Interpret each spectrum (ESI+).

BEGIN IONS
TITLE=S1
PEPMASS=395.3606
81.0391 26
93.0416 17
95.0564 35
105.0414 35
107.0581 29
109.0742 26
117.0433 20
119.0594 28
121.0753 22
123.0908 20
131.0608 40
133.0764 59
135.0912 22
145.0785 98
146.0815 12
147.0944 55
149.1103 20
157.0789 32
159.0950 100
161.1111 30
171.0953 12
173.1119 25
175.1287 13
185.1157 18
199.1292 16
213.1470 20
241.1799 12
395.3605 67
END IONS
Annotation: Small ions: 133.0764 C8H9N2+, 131.0608 C8H7N2+. No formula scored well. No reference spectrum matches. It comes off at 6.9 min.

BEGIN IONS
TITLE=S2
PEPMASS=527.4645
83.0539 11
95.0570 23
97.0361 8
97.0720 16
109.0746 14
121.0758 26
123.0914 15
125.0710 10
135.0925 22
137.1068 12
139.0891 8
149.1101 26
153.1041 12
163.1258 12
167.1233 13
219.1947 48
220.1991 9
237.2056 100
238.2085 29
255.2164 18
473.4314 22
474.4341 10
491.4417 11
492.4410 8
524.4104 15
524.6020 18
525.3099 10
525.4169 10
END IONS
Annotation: Mass differences fit 2 H2O to 491.4417, 3 H2O to 473.4314. Small ions: 137.1068 C8H13N2+, 125.0710 C6H9N2O+, 123.0914 C7H11N2+, 121.0758 C7H9N2+. No formula scored well. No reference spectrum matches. It comes off at 7.0 min.

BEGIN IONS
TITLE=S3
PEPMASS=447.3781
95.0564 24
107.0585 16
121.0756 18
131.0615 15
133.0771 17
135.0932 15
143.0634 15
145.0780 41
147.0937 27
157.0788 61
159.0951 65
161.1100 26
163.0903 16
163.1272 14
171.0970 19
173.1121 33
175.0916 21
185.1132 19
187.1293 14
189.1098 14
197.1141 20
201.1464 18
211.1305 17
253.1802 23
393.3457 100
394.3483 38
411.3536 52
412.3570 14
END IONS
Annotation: Mass differences fit 3 H2O to 393.3457. Small ions: 121.0756 C7H9N2+. No formula scored well. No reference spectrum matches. It comes off at 7.0 min.

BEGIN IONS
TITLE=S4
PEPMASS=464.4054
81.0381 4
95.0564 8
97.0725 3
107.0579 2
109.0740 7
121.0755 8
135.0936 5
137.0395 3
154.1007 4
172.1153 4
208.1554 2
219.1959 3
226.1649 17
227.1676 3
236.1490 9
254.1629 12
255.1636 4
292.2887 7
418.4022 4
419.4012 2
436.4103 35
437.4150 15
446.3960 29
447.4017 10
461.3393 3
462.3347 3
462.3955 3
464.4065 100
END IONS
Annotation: Mass differences fit CO to 436.4103. Small ions: 121.0755 C7H9N2+. No formula scored well. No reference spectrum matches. It comes off at 7.2 min.

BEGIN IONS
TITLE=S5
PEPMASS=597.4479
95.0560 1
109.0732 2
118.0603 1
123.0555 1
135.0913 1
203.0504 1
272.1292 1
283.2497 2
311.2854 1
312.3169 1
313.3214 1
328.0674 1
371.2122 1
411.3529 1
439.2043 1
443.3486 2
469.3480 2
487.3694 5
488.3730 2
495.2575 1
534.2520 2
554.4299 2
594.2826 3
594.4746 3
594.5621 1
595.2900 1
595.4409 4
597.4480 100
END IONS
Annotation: Small ions: 135.0913 C8H11N2+, 123.0555 C6H7N2O+. No formula scored well. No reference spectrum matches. It comes off at 7.2 min.

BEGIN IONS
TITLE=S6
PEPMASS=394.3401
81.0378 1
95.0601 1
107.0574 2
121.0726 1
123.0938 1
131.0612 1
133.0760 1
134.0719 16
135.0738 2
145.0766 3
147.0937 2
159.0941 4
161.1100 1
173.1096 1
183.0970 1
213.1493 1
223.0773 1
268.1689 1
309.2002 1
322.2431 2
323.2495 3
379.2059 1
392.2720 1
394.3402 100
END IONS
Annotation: Small ions: 133.0760 C8H9N2+, 95.0601 C5H7N2+. No formula scored well. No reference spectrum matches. It comes off at 7.3 min.

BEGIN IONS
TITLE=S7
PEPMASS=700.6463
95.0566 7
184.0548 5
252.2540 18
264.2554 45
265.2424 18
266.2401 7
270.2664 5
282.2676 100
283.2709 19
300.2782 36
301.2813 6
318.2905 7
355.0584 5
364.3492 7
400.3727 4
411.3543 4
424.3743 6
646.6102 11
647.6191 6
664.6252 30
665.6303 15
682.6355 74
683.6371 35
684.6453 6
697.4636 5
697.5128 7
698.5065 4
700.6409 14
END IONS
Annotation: Best ion formula, uncertain: C42H86NO6+. This scan alone may not settle the call. It comes off at 7.3 min.

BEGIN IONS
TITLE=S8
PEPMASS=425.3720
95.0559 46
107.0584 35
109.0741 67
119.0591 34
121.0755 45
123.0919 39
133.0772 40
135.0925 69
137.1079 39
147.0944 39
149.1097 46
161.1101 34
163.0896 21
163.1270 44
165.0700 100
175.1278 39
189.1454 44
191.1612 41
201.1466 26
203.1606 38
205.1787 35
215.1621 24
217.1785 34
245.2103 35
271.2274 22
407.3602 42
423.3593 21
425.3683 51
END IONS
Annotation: Mass differences fit H2O to 407.3602. Small ions: 123.0919 C7H11N2+. No formula scored well. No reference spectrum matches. It comes off at 7.3 min.

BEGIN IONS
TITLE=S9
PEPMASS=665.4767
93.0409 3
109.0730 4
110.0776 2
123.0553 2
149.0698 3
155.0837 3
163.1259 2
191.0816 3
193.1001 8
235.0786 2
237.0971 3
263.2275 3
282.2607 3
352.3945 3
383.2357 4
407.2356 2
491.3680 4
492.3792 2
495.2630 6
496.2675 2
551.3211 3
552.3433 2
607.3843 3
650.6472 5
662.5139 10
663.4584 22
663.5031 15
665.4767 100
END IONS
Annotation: Small ions: 123.0553 C6H7N2O+. No formula scored well. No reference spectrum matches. It comes off at 7.5 min.

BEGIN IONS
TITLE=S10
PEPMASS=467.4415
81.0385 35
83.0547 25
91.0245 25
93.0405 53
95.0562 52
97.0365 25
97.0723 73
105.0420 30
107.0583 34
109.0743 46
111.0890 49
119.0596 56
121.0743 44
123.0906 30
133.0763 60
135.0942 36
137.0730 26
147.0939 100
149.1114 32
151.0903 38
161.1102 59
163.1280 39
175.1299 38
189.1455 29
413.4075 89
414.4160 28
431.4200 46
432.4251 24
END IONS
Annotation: Mass differences fit 2 H2O to 431.4200. Small ions: 133.0763 C8H9N2+. No formula scored well. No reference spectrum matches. It comes off at 7.6 min.

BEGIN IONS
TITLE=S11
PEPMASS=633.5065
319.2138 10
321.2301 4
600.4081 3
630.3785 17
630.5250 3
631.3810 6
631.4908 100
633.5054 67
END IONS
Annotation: Formula candidates: C34H69N2O8+, score 0.09. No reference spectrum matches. It comes off at 7.7 min.

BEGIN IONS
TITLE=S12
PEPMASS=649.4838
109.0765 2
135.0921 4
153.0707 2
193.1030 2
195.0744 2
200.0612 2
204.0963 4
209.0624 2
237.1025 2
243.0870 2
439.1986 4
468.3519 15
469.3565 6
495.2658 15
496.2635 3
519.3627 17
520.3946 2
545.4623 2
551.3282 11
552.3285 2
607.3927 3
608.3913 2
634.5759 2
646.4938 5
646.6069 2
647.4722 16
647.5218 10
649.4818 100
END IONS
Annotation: Small ions: 135.0921 C8H11N2+, 109.0765 C6H9N2+. No formula scored well. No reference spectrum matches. It comes off at 7.7 min.

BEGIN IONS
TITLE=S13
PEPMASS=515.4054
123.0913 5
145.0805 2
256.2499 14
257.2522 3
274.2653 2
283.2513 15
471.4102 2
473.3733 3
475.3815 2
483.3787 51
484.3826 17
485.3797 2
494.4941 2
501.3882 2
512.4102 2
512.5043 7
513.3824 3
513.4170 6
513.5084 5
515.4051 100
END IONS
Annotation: Mass differences fit CH4O to 483.3787. Small ions: 123.0913 C7H11N2+. No formula scored well. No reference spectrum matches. It comes off at 7.8 min.

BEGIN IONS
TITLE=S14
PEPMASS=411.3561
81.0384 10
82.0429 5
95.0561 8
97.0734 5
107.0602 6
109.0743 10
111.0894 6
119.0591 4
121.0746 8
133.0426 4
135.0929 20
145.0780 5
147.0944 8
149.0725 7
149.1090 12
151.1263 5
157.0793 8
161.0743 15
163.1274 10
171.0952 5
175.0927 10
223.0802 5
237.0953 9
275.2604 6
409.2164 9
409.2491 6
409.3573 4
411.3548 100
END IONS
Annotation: Small ions: 107.0602 C6H7N2+. No formula scored well. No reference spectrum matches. It comes off at 7.9 min.

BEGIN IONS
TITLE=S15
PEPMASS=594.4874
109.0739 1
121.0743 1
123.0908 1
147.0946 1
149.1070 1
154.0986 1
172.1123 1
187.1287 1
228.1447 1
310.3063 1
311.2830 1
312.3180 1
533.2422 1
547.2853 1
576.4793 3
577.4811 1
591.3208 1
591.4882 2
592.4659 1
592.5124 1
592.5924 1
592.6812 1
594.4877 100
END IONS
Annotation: Small ions: 172.1123 C12H14N+, 149.1070 C9H13N2+. No formula scored well. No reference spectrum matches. It comes off at 7.9 min.

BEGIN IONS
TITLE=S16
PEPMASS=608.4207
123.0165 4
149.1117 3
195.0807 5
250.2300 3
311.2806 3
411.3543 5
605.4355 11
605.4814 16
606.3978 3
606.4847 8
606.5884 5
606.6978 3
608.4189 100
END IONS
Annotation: Best ion formula, uncertain: C36H60NNaO3P+. This ion alone may not settle the call. It comes off at 8.0 min.

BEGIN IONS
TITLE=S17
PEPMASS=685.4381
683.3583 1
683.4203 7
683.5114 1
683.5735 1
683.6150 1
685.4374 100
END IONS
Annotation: Ion formula C42H63NaO4P+; adduct and structure open. This ion alone may not settle the call. It comes off at 8.2 min.

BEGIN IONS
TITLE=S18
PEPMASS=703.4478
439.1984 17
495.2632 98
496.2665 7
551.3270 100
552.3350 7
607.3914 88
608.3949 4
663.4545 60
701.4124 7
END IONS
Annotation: Best ion formula, uncertain: C42H65NaO5P+. Confidence 0.87. It comes off at 8.5 min.
Peak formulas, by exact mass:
  663.4545 C42H64O4P+ (loss of HNaO)
  607.3914 C38H56O4P+ (loss of C4H9NaO)
  495.2632 C28H41NaO4P+

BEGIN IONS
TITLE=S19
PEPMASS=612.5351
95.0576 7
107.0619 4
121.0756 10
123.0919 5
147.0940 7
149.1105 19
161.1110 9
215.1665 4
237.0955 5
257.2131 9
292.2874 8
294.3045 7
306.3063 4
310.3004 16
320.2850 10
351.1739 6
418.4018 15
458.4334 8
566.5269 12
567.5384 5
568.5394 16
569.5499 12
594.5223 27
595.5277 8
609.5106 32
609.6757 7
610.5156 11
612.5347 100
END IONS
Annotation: Mass differences fit H2O to 594.5223. Small ions: 123.0919 C7H11N2+, 121.0756 C7H9N2+. No formula scored well. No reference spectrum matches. It comes off at 9.0 min.

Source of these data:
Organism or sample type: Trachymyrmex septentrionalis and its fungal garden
MS platform: impact HD
Run details: extract: dichloromethane:methanol 2:1; material: fungus garden; latitude and longitude as deposited: 39.73 N, 74.69 W
Dataset: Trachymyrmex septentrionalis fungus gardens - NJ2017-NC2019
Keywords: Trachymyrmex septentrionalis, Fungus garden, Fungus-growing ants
